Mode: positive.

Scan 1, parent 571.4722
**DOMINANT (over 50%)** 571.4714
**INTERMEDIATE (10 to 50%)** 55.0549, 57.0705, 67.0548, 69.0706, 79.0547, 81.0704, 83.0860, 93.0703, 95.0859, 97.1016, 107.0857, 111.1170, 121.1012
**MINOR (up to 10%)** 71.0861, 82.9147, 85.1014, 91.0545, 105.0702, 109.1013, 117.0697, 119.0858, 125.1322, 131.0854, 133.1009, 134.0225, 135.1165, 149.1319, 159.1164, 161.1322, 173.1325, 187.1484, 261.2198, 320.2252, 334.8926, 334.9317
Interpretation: Ion formula probably C37H63O4+. tR 6.4 min.
Peak assignments: 55.0549 C4H7+ | 57.0705 C4H9+ | 67.0548 C5H7+ | 69.0706 C5H9+ | 71.0861 C5H11+ | 79.0547 C6H7+ | 81.0704 C6H9+ | 83.0860 C6H11+ | 85.1014 C6H13+ | 91.0545 C7H7+ | 93.0703 C7H9+ | 95.0859 C7H11+ | 97.1016 C7H13+ | 105.0702 C8H9+ | 107.0857 C8H11+ | 109.1013 C8H13+ | 111.1170 C8H15+ | 117.0697 C9H9+ | 119.0858 C9H11+ | 121.1012 C9H13+ | 125.1322 C9H17+ | 131.0854 C10H11+ | 133.1009 C10H13+ | 135.1165 C10H15+ | 149.1319 C11H17+ | 159.1164 C12H15+ | 161.1322 C12H17+ | 173.1325 C13H17+ | 187.1484 C14H19+ | 571.4714 precursor

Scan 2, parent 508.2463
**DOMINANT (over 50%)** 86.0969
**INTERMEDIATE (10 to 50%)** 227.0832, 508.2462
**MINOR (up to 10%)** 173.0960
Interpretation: Small ions: 86.0969 C5H12N+. Tentative formulas, best first: C26H39NO7P+ 0.37. tR 6.3 min.

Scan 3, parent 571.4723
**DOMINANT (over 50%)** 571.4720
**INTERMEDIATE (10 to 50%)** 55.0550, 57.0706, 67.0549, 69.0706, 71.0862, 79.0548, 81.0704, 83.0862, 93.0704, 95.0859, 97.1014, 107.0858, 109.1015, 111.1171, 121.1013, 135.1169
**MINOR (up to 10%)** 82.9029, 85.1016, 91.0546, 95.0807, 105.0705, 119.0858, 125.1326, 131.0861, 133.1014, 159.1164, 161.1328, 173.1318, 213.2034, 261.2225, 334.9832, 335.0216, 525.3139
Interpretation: Ion formula probably C37H63O4+. tR 6.4 min.
Peak assignments: 55.0550 C4H7+ | 57.0706 C4H9+ | 67.0549 C5H7+ | 69.0706 C5H9+ | 71.0862 C5H11+ | 79.0548 C6H7+ | 81.0704 C6H9+ | 83.0862 C6H11+ | 85.1016 C6H13+ | 91.0546 C7H7+ | 93.0704 C7H9+ | 95.0859 C7H11+ | 97.1014 C7H13+ | 105.0705 C8H9+ | 107.0858 C8H11+ | 109.1015 C8H13+ | 111.1171 C8H15+ | 119.0858 C9H11+ | 121.1013 C9H13+ | 125.1326 C9H17+ | 131.0861 C10H11+ | 133.1014 C10H13+ | 135.1169 C10H15+ | 159.1164 C12H15+ | 161.1328 C12H17+ | 173.1318 C13H17+ | 261.2225 C18H29O+ | 571.4720 precursor

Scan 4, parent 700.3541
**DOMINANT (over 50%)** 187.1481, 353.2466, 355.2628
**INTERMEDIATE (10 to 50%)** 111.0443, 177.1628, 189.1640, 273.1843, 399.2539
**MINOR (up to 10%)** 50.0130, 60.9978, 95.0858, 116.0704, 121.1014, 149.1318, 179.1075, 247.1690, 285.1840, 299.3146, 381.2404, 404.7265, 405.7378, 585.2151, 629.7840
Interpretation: Ion formula probably C34H54NO14+. tR 6.4 min.
Peak assignments: 95.0858 C7H11+ | 111.0443 C6H7O2+ | 116.0704 C5H10NO2+ | 121.1014 C9H13+ | 149.1318 C11H17+ | 177.1628 C13H21+ | 179.1075 C11H15O2+ | 187.1481 C14H19+ | 189.1640 C14H21+ | 247.1690 C16H23O2+ | 273.1843 C18H25O2+ | 285.1840 C19H25O2+ | 353.2466 C24H33O2+ | 355.2628 C24H35O2+ | 381.2404 C25H33O3+ | 399.2539 C25H35O4+ | 585.2151 C27H37O14+

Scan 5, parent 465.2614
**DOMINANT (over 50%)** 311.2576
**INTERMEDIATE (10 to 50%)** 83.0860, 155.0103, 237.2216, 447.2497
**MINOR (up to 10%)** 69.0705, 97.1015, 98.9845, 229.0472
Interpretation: A weak lead: LPG 16:1, C22H43O9P, [M+H-H2O]+. tR 6.4 min.
Peak assignments: 69.0705 C5H9+ | 83.0860 C6H11+ | 97.1015 C7H13+ | 98.9845 H4O4P+ | 155.0103 C3H8O5P+ | 229.0472 C6H14O7P+ | 237.2216 C16H29O+ | 311.2576 C19H35O3+ | 447.2497 C22H40O7P+ (H2O lost)

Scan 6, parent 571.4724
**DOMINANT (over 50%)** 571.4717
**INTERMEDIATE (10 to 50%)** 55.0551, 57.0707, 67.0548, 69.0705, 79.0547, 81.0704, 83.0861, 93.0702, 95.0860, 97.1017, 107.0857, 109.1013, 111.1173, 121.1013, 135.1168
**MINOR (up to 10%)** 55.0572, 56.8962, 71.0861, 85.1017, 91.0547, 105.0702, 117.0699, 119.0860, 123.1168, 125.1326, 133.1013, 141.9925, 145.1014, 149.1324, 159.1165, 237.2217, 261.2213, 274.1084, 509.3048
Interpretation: Ion formula probably C37H63O4+. tR 6.3 min.
Peak assignments: 55.0551 C4H7+ | 57.0707 C4H9+ | 67.0548 C5H7+ | 69.0705 C5H9+ | 71.0861 C5H11+ | 79.0547 C6H7+ | 81.0704 C6H9+ | 83.0861 C6H11+ | 85.1017 C6H13+ | 91.0547 C7H7+ | 93.0702 C7H9+ | 95.0860 C7H11+ | 97.1017 C7H13+ | 105.0702 C8H9+ | 107.0857 C8H11+ | 109.1013 C8H13+ | 111.1173 C8H15+ | 117.0699 C9H9+ | 119.0860 C9H11+ | 121.1013 C9H13+ | 123.1168 C9H15+ | 125.1326 C9H17+ | 133.1013 C10H13+ | 135.1168 C10H15+ | 145.1014 C11H13+ | 149.1324 C11H17+ | 159.1165 C12H15+ | 237.2217 C16H29O+ | 261.2213 C18H29O+ | 571.4717 precursor

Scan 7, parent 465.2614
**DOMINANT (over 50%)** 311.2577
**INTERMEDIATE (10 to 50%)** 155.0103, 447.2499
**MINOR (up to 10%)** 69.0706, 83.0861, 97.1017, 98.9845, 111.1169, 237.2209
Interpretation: A weak lead: LPG 16:1, C22H43O9P, [M+H-H2O]+. tR 6.4 min.
Peak assignments: 69.0706 C5H9+ | 83.0861 C6H11+ | 97.1017 C7H13+ | 98.9845 H4O4P+ | 111.1169 C8H15+ | 155.0103 C3H8O5P+ | 237.2209 C16H29O+ | 311.2577 C19H35O3+ | 447.2499 C22H40O7P+ (H2O lost)

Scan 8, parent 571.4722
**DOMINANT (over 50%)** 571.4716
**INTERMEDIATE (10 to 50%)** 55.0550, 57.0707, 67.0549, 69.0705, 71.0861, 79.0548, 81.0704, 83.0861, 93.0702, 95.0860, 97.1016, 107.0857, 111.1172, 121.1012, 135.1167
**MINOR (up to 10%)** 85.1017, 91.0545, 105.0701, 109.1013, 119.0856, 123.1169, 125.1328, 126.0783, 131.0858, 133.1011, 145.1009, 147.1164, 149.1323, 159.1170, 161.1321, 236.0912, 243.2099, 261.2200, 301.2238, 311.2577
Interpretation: Ion formula probably C37H63O4+. tR 6.5 min.
Peak assignments: 55.0550 C4H7+ | 57.0707 C4H9+ | 67.0549 C5H7+ | 69.0705 C5H9+ | 71.0861 C5H11+ | 79.0548 C6H7+ | 81.0704 C6H9+ | 83.0861 C6H11+ | 85.1017 C6H13+ | 91.0545 C7H7+ | 93.0702 C7H9+ | 95.0860 C7H11+ | 97.1016 C7H13+ | 105.0701 C8H9+ | 107.0857 C8H11+ | 109.1013 C8H13+ | 111.1172 C8H15+ | 119.0856 C9H11+ | 121.1012 C9H13+ | 123.1169 C9H15+ | 125.1328 C9H17+ | 131.0858 C10H11+ | 133.1011 C10H13+ | 135.1167 C10H15+ | 145.1009 C11H13+ | 147.1164 C11H15+ | 149.1323 C11H17+ | 159.1170 C12H15+ | 161.1321 C12H17+ | 243.2099 C18H27+ | 261.2200 C18H29O+ | 311.2577 C19H35O3+ | 571.4716 precursor

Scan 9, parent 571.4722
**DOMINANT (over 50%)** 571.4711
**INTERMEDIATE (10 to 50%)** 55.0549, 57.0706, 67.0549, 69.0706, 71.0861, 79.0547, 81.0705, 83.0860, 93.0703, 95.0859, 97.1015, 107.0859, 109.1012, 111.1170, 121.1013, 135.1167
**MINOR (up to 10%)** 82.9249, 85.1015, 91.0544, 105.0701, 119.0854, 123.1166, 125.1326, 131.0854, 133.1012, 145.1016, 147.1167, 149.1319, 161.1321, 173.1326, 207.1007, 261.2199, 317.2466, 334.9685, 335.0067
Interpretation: Ion formula probably C37H63O4+. tR 6.4 min.
Peak assignments: 55.0549 C4H7+ | 57.0706 C4H9+ | 67.0549 C5H7+ | 69.0706 C5H9+ | 71.0861 C5H11+ | 79.0547 C6H7+ | 81.0705 C6H9+ | 83.0860 C6H11+ | 85.1015 C6H13+ | 91.0544 C7H7+ | 93.0703 C7H9+ | 95.0859 C7H11+ | 97.1015 C7H13+ | 105.0701 C8H9+ | 107.0859 C8H11+ | 109.1012 C8H13+ | 111.1170 C8H15+ | 119.0854 C9H11+ | 121.1013 C9H13+ | 123.1166 C9H15+ | 125.1326 C9H17+ | 131.0854 C10H11+ | 133.1012 C10H13+ | 135.1167 C10H15+ | 145.1016 C11H13+ | 147.1167 C11H15+ | 149.1319 C11H17+ | 161.1321 C12H17+ | 173.1326 C13H17+ | 207.1007 C12H15O3+ | 317.2466 C21H33O2+ | 571.4711 precursor

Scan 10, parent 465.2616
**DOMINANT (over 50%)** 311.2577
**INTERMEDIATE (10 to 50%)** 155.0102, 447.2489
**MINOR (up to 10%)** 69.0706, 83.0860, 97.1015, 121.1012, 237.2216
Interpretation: A weak lead: LPG 16:1, C22H43O9P, [M+H-H2O]+. tR 6.3 min.
Peak assignments: 69.0706 C5H9+ | 83.0860 C6H11+ | 97.1015 C7H13+ | 121.1012 C9H13+ | 155.0102 C3H8O5P+ | 237.2216 C16H29O+ | 311.2577 C19H35O3+ | 447.2489 C22H40O7P+ (H2O lost)

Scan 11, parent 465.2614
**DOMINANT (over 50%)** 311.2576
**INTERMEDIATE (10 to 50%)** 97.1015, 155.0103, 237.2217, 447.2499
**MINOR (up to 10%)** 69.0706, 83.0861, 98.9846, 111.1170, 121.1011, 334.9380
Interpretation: A weak lead: LPG 16:1, C22H43O9P, [M+H-H2O]+. tR 6.5 min.
Peak assignments: 69.0706 C5H9+ | 83.0861 C6H11+ | 97.1015 C7H13+ | 98.9846 H4O4P+ | 111.1170 C8H15+ | 121.1011 C9H13+ | 155.0103 C3H8O5P+ | 237.2217 C16H29O+ | 311.2576 C19H35O3+ | 447.2499 C22H40O7P+ (H2O lost)

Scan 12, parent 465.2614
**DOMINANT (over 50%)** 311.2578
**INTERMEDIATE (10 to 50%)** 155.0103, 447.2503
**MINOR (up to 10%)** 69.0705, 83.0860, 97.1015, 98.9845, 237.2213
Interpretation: A weak lead: LPG 16:1, C22H43O9P, [M+H-H2O]+. tR 6.4 min.
Peak assignments: 69.0705 C5H9+ | 83.0860 C6H11+ | 97.1015 C7H13+ | 98.9845 H4O4P+ | 155.0103 C3H8O5P+ | 237.2213 C16H29O+ | 311.2578 C19H35O3+ | 447.2503 C22H40O7P+ (H2O lost)

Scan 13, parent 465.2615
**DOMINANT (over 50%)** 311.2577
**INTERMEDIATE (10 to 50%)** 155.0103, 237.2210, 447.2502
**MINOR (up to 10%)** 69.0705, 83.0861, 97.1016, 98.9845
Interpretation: A weak lead: LPG 16:1, C22H43O9P, [M+H-H2O]+. tR 6.4 min.
Peak assignments: 69.0705 C5H9+ | 83.0861 C6H11+ | 97.1016 C7H13+ | 98.9845 H4O4P+ | 155.0103 C3H8O5P+ | 237.2210 C16H29O+ | 311.2577 C19H35O3+ | 447.2502 C22H40O7P+ (H2O lost)

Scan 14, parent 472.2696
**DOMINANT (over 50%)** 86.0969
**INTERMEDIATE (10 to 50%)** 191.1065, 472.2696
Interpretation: Composition C27H38NO6+; not identified further. A better scan would help confirm this. tR 6.4 min.
Peak assignments: 86.0969 C5H12N+ | 191.1065 C12H15O2+ | 472.2696 precursor

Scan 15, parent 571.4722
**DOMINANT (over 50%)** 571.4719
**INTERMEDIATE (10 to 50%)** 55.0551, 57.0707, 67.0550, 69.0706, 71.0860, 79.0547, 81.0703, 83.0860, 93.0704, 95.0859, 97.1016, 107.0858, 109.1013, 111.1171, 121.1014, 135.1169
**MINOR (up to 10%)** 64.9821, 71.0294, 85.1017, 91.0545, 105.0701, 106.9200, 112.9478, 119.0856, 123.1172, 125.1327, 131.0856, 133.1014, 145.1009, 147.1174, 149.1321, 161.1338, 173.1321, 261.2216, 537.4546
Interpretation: Ion formula probably C37H63O4+. tR 6.5 min.
Peak assignments: 55.0551 C4H7+ | 57.0707 C4H9+ | 67.0550 C5H7+ | 69.0706 C5H9+ | 71.0860 C5H11+ | 79.0547 C6H7+ | 81.0703 C6H9+ | 83.0860 C6H11+ | 85.1017 C6H13+ | 91.0545 C7H7+ | 93.0704 C7H9+ | 95.0859 C7H11+ | 97.1016 C7H13+ | 105.0701 C8H9+ | 107.0858 C8H11+ | 109.1013 C8H13+ | 111.1171 C8H15+ | 119.0856 C9H11+ | 121.1014 C9H13+ | 123.1172 C9H15+ | 125.1327 C9H17+ | 131.0856 C10H11+ | 133.1014 C10H13+ | 135.1169 C10H15+ | 145.1009 C11H13+ | 147.1174 C11H15+ | 149.1321 C11H17+ | 173.1321 C13H17+ | 261.2216 C18H29O+ | 571.4719 precursor

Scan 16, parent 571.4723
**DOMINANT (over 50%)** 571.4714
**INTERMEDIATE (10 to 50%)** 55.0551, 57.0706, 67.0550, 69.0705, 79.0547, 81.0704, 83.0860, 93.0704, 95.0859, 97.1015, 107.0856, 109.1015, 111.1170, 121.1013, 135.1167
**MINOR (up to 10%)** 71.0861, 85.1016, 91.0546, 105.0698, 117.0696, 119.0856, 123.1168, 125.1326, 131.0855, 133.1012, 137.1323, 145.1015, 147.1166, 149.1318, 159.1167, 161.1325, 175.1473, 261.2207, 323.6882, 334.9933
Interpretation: Ion formula probably C37H63O4+. tR 6.5 min.
Peak assignments: 55.0551 C4H7+ | 57.0706 C4H9+ | 67.0550 C5H7+ | 69.0705 C5H9+ | 71.0861 C5H11+ | 79.0547 C6H7+ | 81.0704 C6H9+ | 83.0860 C6H11+ | 85.1016 C6H13+ | 91.0546 C7H7+ | 93.0704 C7H9+ | 95.0859 C7H11+ | 97.1015 C7H13+ | 105.0698 C8H9+ | 107.0856 C8H11+ | 109.1015 C8H13+ | 111.1170 C8H15+ | 117.0696 C9H9+ | 119.0856 C9H11+ | 121.1013 C9H13+ | 123.1168 C9H15+ | 125.1326 C9H17+ | 131.0855 C10H11+ | 133.1012 C10H13+ | 135.1167 C10H15+ | 137.1323 C10H17+ | 145.1015 C11H13+ | 147.1166 C11H15+ | 149.1318 C11H17+ | 159.1167 C12H15+ | 161.1325 C12H17+ | 175.1473 C13H19+ | 261.2207 C18H29O+ | 571.4714 precursor

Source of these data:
Species: Salvia verticillata
Instrument: Orbitrap Fusion
Study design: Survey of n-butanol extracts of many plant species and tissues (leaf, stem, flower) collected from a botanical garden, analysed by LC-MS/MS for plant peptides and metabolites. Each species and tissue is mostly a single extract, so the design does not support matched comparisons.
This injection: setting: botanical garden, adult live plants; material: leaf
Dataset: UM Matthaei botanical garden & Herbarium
Keywords: Plant peptides
